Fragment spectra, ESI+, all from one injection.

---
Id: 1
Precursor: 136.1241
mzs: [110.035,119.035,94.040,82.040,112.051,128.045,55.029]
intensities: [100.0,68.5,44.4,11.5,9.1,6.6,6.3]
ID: Formula: undetermined. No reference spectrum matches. Retention 1.8 min. Energy setting: 40.

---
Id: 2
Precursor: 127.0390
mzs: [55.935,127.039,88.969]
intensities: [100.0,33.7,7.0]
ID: Tentative composition C6H7O3+. Much of the strong signal is not assigned to this ion. The spectrum may be mixed. Retention 1.8 min. Energy setting: 40.

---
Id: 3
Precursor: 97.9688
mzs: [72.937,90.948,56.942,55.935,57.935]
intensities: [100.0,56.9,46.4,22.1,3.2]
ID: Likely inorganic or metal-containing ion. Estimated probability 0.80. Retention 1.8 min. Energy setting: 40.

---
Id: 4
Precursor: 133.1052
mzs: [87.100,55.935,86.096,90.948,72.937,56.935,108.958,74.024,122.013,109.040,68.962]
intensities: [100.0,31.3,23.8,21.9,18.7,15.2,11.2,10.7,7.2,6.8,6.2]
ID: The ion is C6H14NO2+. What was isolated is the M+1 isotope of that ion. Retention 1.8 min. Energy setting: 40.

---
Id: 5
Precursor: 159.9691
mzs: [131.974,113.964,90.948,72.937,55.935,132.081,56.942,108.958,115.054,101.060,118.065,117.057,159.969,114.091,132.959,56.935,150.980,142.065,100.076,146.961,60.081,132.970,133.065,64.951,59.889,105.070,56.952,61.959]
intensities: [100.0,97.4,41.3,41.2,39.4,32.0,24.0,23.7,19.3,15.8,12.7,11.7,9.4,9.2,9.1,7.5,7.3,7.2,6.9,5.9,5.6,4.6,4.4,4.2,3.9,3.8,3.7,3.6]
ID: Likely inorganic or metal-containing ion. Estimated probability 0.80. Retention 1.9 min. Energy setting: 40.

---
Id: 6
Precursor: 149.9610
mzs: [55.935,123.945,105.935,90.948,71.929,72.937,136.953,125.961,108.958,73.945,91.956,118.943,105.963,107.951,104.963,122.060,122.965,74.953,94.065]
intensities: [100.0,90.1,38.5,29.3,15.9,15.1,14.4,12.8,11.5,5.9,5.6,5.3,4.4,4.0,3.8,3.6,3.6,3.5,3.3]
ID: Likely inorganic or metal-containing ion. Estimated probability 0.80. Retention 1.9 min. Energy setting: 40.

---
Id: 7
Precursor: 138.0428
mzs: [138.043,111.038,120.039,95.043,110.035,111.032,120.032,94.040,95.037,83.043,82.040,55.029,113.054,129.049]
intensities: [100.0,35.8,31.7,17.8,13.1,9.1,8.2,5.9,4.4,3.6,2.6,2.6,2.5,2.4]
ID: Formula: undetermined. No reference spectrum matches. The spectrum may be mixed. Retention 1.9 min. Energy setting: 40.

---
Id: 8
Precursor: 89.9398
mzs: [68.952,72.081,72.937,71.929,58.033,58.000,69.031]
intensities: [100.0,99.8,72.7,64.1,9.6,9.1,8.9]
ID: Likely inorganic or metal-containing ion. Estimated probability 0.80. The spectrum may be mixed. Retention 2.0 min. Energy setting: 40.

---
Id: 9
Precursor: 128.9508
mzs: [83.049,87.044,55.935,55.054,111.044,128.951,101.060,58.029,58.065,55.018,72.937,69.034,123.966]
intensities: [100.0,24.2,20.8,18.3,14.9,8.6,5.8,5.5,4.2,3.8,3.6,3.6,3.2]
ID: Tentative composition C2H3Cl2O2+. This spectrum alone may not be enough to confirm it. Much of the strong signal is not assigned to this ion. The spectrum may be mixed. Retention 2.1 min. Energy setting: 40.

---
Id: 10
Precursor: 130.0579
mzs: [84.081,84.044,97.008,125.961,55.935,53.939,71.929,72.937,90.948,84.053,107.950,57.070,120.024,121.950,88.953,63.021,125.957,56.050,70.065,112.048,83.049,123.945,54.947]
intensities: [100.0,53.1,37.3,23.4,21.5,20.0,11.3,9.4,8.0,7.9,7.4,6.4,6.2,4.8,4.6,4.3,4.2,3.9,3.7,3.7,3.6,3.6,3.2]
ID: Formula: undetermined. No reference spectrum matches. The spectrum may be mixed. Retention 2.1 min. Energy setting: 40.

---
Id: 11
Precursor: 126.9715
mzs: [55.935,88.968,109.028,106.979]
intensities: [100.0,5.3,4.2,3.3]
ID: Likely inorganic or metal-containing ion. Estimated probability 0.80. The spectrum may be mixed. Retention 2.2 min. Energy setting: 40.

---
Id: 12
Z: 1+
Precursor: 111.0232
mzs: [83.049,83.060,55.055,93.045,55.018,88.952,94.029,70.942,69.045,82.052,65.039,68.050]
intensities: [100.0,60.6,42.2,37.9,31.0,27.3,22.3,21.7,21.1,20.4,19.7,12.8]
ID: Formula: undetermined. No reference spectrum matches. The spectrum may be mixed. Retention 2.2 min. Energy setting: 40.

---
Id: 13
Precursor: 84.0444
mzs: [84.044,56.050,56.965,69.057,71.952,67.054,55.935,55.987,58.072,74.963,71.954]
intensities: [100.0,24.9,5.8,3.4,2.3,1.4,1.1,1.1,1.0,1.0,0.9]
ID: C4H6NO+; most likely C4H5NO as [M+H]+. No structure assigned. Estimated probability 0.85. Retention 2.3 min. Energy setting: 40.
Fragment ions: m/z 56.050 C3H6N+ (loss of CO) | m/z 84.044 C4H6NO+ (precursor)

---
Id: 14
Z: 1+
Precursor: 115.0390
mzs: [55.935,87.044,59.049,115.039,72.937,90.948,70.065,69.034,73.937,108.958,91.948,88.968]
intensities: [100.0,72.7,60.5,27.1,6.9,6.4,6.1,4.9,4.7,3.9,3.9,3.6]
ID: C5H7O3+; most likely C5H6O3 as [M+H]+. No structure assigned. Estimated probability 0.94. Retention 2.3 min. Energy setting: 40.
Fragment ions: m/z 59.049 C3H7O+ (loss of C2O2) | m/z 69.034 C4H5O+ (loss of CH2O2) | m/z 87.044 C4H7O2+ (loss of CO) | m/z 115.039 C5H7O3+ (precursor)
Candidates for C5H6O3 [M+H]+, with the chance of each: glutaric anhydride, O=C1CCCC(=O)O1 0.06 | Methylsuccinic anhydride, CC1CC(=O)OC1=O 0.06 | 3,3-dimethyloxetane-2,4-dione, CC1(C)C(=O)OC1=O 0.04 | none of these 0.84

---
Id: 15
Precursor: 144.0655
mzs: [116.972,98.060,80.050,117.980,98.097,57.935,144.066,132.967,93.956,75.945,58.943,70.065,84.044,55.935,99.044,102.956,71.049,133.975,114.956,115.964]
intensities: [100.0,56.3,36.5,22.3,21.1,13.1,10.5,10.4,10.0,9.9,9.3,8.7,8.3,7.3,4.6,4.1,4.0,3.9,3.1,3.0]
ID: The ion is C6H10NO3+. Another ion of the same compound would help confirm this. Much of the strong signal is not assigned to this ion. The spectrum may be mixed. Retention 2.3 min. Energy setting: 40.

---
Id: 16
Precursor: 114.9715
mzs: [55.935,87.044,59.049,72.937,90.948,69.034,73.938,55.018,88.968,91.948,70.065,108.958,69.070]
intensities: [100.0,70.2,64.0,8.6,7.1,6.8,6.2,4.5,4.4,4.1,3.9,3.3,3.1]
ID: Formula: undetermined. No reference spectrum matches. The spectrum may be mixed. Retention 2.3 min. Energy setting: 40.

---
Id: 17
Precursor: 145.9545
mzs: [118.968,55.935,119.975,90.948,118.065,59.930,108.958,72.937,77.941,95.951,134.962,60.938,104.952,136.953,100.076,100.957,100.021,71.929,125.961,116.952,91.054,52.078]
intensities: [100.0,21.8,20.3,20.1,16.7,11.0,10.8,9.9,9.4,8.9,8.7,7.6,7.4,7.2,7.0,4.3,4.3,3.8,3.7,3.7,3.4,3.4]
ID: Likely inorganic or metal-containing ion. Estimated probability 0.80. Retention 2.3 min. Energy setting: 40.

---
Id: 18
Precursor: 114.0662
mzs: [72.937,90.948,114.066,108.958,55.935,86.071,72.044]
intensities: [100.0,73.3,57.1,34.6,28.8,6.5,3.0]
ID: Tentative composition C4H8N3O+. This spectrum alone may not be enough to confirm it. Much of the strong signal is not assigned to this ion. The spectrum may be mixed. Retention 2.4 min. Energy setting: 40.

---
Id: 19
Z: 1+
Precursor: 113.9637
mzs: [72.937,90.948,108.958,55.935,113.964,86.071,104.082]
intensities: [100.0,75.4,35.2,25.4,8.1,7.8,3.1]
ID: Likely inorganic or metal-containing ion. Estimated probability 0.80. The spectrum may be mixed. Retention 2.4 min. Energy setting: 40.

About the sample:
Organism: Homo sapiens
MS platform: Thermo Q Exactive HF-X Orbitrap
Method: reversed phase C18, positive mode
Material: monocytes (cultured cells)
Treatment: beta-glucan
Sample: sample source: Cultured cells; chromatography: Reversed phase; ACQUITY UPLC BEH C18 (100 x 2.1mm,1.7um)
Dataset: Lactate activates trained immunity by fueling the tricarboxylic acid cycle and regulating histone lactylation
Accession: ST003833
